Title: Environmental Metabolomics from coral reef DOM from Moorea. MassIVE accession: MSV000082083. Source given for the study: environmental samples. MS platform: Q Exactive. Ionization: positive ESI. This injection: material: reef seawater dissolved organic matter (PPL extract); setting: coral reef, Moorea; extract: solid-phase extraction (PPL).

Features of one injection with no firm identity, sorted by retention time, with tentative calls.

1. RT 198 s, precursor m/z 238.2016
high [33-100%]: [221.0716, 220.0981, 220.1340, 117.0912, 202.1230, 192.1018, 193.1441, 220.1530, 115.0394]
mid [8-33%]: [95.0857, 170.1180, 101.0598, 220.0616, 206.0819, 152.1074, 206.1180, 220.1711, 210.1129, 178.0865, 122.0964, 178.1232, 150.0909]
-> No confident formula. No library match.

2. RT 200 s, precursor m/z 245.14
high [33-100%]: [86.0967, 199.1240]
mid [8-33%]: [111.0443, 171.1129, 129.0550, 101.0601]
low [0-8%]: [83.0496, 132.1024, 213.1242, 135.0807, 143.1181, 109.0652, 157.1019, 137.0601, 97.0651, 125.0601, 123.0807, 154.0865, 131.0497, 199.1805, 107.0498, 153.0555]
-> Small ions: 129.0550 C6H9O3+, 111.0443 C6H7O2+, 101.0601 C5H9O2+, 86.0967 C5H12N+, 83.0496 C5H7O+. No confident formula. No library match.

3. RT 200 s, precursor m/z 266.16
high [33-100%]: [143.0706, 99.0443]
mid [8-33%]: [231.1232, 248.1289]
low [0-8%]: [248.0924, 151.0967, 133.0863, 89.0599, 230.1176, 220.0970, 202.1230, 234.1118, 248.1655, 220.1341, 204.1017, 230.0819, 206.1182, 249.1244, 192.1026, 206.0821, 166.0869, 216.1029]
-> Small ions: 151.0967 C6H15O4+, 133.0863 C6H13O3+, 89.0599 C4H9O2+. No confident formula. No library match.
